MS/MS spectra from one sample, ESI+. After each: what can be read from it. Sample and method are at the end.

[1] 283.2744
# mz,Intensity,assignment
97.1180,11,
123.1318,11,
142.1044,14,
199.1799,10,
211.1771,28,
213.2210,16,
227.2901,12,
240.2684,999,C16H34N+ (HNCO lost)
240.9726,19,
247.2734,65,
248.2548,166,
265.2383,123,
266.2285,545,
ID: Ion formula probably C17H35N2O+. This scan alone may not settle the call. Retention 582 s.

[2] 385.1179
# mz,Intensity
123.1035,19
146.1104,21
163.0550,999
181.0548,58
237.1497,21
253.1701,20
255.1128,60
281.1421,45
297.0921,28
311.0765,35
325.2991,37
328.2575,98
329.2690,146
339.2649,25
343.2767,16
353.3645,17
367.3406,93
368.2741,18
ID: By mass alone: 163.0550 C13H7+. No formula scored well. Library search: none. Retention 609 s.

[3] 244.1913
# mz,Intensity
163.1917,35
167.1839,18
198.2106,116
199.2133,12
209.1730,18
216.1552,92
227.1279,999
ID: Composition C13H26NO3+; not identified further. This scan alone may not settle the call. Much of the strong signal is not assigned to this ion. Retention 617 s.

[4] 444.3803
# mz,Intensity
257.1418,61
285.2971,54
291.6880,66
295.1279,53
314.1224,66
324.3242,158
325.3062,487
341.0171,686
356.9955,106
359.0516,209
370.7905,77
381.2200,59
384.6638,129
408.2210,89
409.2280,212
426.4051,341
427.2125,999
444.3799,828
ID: Reads as siloxane background ion. This scan alone may not settle the call. Retention 612 s.

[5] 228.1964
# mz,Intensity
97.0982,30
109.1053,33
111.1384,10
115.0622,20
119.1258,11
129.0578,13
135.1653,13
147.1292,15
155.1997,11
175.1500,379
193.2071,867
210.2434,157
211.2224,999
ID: Composition C13H26NO2+; not identified further. This scan alone may not settle the call. Much of the strong signal is not assigned to this ion. Retention 582 s.

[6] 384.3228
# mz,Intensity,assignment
104.0708,122,C4H10NO2+
128.0822,58,C5H10N3O+
146.0929,999,C5H12N3O2+
178.0994,13,
191.1434,11,
206.1673,34,
256.2643,28,
272.1417,20,
328.2045,107,
384.3235,691,C21H42N3O3+ (precursor)
ID: C21H42N3O3+; most likely C21H41N3O3 as [M+H]+. No structure assigned. Class: Carboxylic acids and derivatives. Retention 598 s.
Ranked candidates for C21H41N3O3 [M+H]+: CCCCCCCCCCCCCCCC(=O)NC(=N)N(C)CC(=O)OC (in silico) (0.15); other (0.85)

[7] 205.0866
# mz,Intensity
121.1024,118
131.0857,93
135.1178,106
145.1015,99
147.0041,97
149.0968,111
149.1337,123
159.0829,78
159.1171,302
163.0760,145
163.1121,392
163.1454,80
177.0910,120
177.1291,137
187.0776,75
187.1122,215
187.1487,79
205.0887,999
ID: Ion formula probably C12H13O3+. This scan alone may not settle the call. Retention 628 s.

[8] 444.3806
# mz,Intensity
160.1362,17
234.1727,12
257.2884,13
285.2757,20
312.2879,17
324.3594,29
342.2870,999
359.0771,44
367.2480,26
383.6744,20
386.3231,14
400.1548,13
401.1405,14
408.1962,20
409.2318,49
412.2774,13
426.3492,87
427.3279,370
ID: Ion formula probably C24H50N3O4+. This scan alone may not settle the call. Retention 579 s.

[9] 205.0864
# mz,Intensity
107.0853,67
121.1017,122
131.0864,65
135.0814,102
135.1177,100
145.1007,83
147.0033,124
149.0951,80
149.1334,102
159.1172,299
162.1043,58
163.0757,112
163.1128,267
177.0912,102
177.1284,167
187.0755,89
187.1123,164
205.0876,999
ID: Composition C12H13O3+; not identified further. This scan alone may not settle the call. Retention 579 s.

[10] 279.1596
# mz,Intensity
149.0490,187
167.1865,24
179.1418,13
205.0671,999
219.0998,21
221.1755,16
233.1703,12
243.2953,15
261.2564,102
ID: Composition C16H23O4+; not identified further. This scan alone may not settle the call. Much of the strong signal is not assigned to this ion. Retention 632 s.

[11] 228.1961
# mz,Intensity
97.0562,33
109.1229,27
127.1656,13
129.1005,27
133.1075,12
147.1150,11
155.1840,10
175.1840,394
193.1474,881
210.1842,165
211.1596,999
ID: Ion formula probably C13H26NO2+. Much of the strong signal is not assigned to this ion. Retention 613 s.

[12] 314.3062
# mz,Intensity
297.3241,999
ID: Ion formula probably C19H40NO2+. This scan alone may not settle the call. Much of the strong signal is not assigned to this ion. Retention 585 s.

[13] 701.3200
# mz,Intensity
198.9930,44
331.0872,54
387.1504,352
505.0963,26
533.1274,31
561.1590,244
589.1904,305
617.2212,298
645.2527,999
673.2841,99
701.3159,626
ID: No formula scored well. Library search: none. Retention 625 s.

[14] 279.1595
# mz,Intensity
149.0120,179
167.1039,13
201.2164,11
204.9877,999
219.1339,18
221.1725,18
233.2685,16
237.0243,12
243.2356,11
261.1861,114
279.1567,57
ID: Composition C16H23O4+; not identified further. This scan alone may not settle the call. Much of the strong signal is not assigned to this ion. Retention 602 s.

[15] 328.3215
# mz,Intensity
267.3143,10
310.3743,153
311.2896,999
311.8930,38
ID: Composition C20H42NO2+; not identified further. Much of the strong signal is not assigned to this ion. Retention 655 s.

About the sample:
Source: Homo sapiens
Instrument: LTQ Velos ETD
Material: cerebrospinal fluid
Method: LC-MS/MS lipidomics, positive mode
Clinical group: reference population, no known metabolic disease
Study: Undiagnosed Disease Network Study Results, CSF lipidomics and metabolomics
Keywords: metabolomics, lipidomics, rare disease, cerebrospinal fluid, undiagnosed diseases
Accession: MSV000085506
